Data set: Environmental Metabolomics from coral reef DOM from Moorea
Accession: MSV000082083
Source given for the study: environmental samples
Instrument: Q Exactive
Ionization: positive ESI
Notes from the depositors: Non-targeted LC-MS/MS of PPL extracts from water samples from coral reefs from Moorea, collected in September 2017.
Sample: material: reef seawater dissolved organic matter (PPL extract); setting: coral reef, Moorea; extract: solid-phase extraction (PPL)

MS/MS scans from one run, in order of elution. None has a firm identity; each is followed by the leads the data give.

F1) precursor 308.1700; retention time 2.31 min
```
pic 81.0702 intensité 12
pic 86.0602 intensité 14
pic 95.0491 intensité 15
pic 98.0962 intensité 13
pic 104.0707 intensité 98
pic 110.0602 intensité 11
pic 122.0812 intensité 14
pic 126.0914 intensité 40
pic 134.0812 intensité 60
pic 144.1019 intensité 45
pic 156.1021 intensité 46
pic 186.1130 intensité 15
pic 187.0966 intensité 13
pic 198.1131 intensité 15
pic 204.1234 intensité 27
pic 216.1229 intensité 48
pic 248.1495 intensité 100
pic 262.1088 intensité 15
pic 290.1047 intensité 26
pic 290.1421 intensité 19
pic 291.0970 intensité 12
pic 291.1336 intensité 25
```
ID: Ion formula probably C13H26NO7+. Confidence 0.52.
Annotated peaks: 81.0702 C6H9+; 86.0602 C4H8NO+; 95.0491 C6H7O+; 98.0962 C6H12N+; 104.0707 C4H10NO2+; 110.0602 C6H8NO+ (loss of C7H18O6); 122.0812 C4H12NO3+ (loss of C9H14O4); 126.0914 C7H12NO+ (loss of C6H14O6); 134.0812 C5H12NO3+ (loss of C8H14O4); 144.1019 C7H14NO2+ (loss of C6H12O5); 156.1021 C8H14NO2+ (loss of C5H12O5); 186.1130 C9H16NO3+ (loss of C4H10O4); 187.0966 C9H15O4+ (loss of C4H11NO3); 198.1131 C10H16NO3+ (loss of C3H10O4); 204.1234 C9H18NO4+ (loss of C4H8O3); 216.1229 C10H18NO4+ (loss of C3H8O3); 248.1495 C11H22NO5+ (loss of C2H4O2)

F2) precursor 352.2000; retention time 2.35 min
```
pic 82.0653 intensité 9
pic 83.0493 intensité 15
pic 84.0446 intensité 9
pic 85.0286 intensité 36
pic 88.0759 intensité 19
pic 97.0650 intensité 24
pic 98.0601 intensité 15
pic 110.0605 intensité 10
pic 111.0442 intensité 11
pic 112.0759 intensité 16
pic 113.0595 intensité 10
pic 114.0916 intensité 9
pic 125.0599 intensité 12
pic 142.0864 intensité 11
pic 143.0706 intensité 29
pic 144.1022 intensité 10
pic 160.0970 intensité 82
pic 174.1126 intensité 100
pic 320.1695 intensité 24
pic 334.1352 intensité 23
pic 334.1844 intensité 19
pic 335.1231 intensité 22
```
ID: Small ions: 174.1126 C8H16NO3+, 160.0970 C7H14NO3+, 144.1022 C7H14NO2+, 143.0706 C7H11O3+, 142.0864 C7H12NO2+, 125.0599 C7H9O2+, 114.0916 C6H12NO+, 113.0595 C6H9O2+, 112.0759 C6H10NO+, 111.0442 C6H7O2+, 110.0605 C6H8NO+, 98.0601 C5H8NO+, 97.0650 C6H9O+, 88.0759 C4H10NO+, 85.0286 C4H5O2+, 84.0446 C4H6NO+, 83.0493 C5H7O+, 82.0653 C5H8N+.

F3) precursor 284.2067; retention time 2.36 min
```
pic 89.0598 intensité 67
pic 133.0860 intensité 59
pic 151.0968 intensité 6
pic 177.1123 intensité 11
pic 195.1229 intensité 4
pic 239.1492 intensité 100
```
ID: [M+NH4]+ of C12H26O6; best candidate, uncertain: 3,6,9,12,15-Pentaoxaheptadecan-1-ol, CCOCCOCCOCCOCCOCCO. Confidence 0.55.
Annotated peaks: 89.0598 C4H9O2+ (loss of C8H21NO4); 133.0860 C6H13O3+ (loss of C6H17NO3); 151.0968 C6H15O4+ (loss of C6H15NO2); 195.1229 C8H19O5+ (loss of C4H11NO); 239.1492 C10H23O6+ (loss of C2H7N)
Ranked candidates for C12H26O6 [M+NH4]+: 3,6,9,12,15-Pentaoxaheptadecan-1-ol, CCOCCOCCOCCOCCOCCO: 55%; none of these: 45%

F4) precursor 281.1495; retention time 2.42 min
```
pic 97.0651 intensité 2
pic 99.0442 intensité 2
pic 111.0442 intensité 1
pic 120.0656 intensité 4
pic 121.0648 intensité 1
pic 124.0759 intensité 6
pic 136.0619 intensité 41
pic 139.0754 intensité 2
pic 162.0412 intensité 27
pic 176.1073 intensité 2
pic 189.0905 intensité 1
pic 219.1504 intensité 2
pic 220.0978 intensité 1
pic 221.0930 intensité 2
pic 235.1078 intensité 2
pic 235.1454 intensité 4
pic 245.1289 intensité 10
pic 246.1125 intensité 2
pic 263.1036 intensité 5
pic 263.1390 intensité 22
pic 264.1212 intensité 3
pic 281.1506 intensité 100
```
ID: Ion formula probably C14H21N2O4+.

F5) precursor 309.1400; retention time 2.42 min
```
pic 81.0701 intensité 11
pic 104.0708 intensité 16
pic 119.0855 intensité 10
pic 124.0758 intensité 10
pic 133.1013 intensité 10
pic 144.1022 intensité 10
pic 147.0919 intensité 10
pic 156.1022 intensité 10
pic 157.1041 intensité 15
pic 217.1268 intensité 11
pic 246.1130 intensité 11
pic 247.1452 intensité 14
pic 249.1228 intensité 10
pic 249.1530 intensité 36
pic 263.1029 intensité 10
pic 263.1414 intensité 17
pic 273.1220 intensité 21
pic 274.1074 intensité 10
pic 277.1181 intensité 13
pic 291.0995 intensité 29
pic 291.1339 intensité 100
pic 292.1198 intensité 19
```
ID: Small ions: 156.1022 C8H14NO2+, 147.0919 C9H11N2+, 144.1022 C7H14NO2+, 124.0758 C7H10NO+, 119.0855 C9H11+, 104.0708 C4H10NO2+, 81.0701 C6H9+.

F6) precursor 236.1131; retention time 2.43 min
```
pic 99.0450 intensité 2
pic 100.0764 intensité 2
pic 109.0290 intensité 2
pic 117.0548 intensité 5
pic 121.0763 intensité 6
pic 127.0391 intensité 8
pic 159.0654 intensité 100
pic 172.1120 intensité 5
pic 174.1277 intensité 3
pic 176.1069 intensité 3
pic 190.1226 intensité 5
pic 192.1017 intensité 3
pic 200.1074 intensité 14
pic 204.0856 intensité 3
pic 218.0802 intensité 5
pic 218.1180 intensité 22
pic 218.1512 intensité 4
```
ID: Likely triacetin, CC(=O)OCC(COC(C)=O)OC(C)=O (C9H14O6, [M+NH4]+). Confidence 0.79.
Annotated peaks: 117.0548 C5H9O3+ (loss of C4H9NO3); 127.0391 C6H7O3+ (loss of C3H11NO3); 159.0654 C7H11O4+ (loss of C2H7NO2)
Ranked candidates for C9H14O6 [M+NH4]+: triacetin, CC(=O)OCC(COC(C)=O)OC(C)=O: 79%; 1,1-diacetyloxypropan-2-yl acetate, CC(=O)OC(C)C(OC(C)=O)OC(C)=O: 4%; none of these: 17%

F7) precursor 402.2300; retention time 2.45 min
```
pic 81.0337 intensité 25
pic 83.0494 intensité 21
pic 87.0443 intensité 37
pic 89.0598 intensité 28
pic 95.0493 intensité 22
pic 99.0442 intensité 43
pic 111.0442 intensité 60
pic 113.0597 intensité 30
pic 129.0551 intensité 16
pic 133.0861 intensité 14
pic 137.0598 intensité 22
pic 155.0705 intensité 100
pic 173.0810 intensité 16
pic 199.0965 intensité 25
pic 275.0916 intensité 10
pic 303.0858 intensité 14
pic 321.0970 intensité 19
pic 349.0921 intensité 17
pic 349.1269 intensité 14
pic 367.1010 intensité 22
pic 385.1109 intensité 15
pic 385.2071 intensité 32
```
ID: Small ions: 173.0810 C8H13O4+, 155.0705 C8H11O3+, 133.0861 C6H13O3+, 129.0551 C6H9O3+, 113.0597 C6H9O2+, 111.0442 C6H7O2+, 99.0442 C5H7O2+, 95.0493 C6H7O+, 89.0598 C4H9O2+, 87.0443 C4H7O2+, 83.0494 C5H7O+, 81.0337 C5H5O+. Ranked ion formulas (unconfirmed): C20H36NO5S+ (74% of fragment height).

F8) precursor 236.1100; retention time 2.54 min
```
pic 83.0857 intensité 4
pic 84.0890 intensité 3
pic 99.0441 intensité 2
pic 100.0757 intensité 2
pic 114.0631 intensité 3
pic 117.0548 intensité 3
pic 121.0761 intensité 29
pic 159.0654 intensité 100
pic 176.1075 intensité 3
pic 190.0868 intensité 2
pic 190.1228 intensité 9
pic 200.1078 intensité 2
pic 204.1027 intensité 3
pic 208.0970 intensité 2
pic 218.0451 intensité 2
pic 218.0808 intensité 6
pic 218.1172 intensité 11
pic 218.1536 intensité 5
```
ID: No annotation.

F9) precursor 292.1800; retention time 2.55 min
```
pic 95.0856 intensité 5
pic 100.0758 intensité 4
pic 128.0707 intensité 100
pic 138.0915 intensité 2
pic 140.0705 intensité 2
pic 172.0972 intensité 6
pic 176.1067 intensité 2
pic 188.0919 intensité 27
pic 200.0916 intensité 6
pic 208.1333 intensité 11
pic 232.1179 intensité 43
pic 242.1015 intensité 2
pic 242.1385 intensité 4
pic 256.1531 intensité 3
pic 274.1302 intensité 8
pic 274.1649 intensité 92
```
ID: Small ions: 128.0707 C6H10NO2+.

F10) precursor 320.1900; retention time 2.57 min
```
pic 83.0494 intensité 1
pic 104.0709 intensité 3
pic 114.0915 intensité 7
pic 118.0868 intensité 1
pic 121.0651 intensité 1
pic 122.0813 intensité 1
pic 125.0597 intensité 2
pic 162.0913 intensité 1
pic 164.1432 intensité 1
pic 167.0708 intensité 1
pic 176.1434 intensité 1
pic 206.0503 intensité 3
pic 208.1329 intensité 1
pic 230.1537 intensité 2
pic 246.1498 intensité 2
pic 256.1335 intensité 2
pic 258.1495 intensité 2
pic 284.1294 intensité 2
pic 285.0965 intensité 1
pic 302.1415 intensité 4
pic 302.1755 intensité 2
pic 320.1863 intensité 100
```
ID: Small ions: 164.1432 C11H18N+, 122.0813 C4H12NO3+, 118.0868 C5H12NO2+, 114.0915 C6H12NO+, 104.0709 C4H10NO2+, 83.0494 C5H7O+.

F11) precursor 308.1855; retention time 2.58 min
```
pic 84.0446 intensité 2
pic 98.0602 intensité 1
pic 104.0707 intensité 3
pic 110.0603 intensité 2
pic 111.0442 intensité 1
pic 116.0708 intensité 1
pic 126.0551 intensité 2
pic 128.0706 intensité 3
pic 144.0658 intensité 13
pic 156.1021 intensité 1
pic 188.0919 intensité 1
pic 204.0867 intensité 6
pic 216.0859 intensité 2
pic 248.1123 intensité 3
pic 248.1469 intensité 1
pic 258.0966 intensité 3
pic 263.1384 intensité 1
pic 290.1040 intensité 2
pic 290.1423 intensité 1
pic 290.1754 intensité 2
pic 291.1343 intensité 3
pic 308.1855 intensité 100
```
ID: Ion formula probably C17H26NO4+. Confidence 0.80.
Annotated peaks: 84.0446 C4H6NO+; 98.0602 C5H8NO+; 104.0707 C4H10NO2+; 110.0603 C6H8NO+ (loss of C11H18O3); 111.0442 C6H7O2+ (loss of C11H19NO2); 116.0708 C5H10NO2+ (loss of C12H16O2); 126.0551 C6H8NO2+ (loss of C11H18O2); 128.0706 C6H10NO2+ (loss of C11H16O2); 144.0658 C6H10NO3+ (loss of C11H16O); 156.1021 C8H14NO2+ (loss of C9H12O2); 188.0919 C8H14NO4+ (loss of C9H12); 290.1754 C17H24NO3+ (loss of H2O); 308.1855 precursor

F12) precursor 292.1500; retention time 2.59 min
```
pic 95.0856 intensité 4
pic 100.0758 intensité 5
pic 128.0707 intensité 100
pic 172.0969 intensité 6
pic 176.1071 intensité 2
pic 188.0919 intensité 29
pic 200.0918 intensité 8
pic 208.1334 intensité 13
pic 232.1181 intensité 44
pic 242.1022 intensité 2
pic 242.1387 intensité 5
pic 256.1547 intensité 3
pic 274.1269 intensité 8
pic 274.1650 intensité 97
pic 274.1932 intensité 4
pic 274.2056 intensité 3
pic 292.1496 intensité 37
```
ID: Small ions: 172.0969 C8H14NO3+, 128.0707 C6H10NO2+.

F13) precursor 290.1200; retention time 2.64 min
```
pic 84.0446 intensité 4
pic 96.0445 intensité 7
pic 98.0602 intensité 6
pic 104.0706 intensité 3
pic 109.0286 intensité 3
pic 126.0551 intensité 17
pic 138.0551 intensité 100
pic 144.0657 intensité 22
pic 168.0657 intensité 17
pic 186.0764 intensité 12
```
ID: Small ions: 138.0551 C7H8NO2+, 126.0551 C6H8NO2+, 98.0602 C5H8NO+, 96.0445 C5H6NO+.

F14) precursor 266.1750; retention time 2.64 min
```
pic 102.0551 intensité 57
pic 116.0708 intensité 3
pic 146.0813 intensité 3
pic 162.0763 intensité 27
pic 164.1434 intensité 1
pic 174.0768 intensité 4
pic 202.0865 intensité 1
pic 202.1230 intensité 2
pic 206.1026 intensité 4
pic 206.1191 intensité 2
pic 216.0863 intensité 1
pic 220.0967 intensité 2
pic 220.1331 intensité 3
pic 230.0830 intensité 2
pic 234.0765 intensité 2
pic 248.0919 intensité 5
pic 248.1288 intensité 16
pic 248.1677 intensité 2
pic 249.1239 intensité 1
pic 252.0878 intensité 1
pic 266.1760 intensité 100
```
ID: Ion formula probably C15H24NO3+. Confidence 0.72.
Annotated peaks: 102.0551 C4H8NO2+ (loss of C11H16O); 116.0708 C5H10NO2+ (loss of C10H14O); 146.0813 C6H12NO3+ (loss of C9H12); 220.1331 C13H18NO2+ (loss of C2H6O); 266.1760 precursor

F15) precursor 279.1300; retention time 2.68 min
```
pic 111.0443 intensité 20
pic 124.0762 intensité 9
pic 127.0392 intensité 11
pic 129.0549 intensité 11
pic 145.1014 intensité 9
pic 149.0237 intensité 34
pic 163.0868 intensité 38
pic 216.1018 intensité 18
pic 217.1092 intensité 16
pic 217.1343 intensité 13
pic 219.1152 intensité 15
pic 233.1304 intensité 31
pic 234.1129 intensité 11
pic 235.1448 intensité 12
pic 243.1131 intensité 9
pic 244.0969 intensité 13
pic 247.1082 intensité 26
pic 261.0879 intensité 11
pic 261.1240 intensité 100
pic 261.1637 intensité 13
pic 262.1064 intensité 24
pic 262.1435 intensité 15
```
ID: Small ions: 129.0549 C6H9O3+, 127.0392 C6H7O3+, 124.0762 C7H10NO+, 111.0443 C6H7O2+.
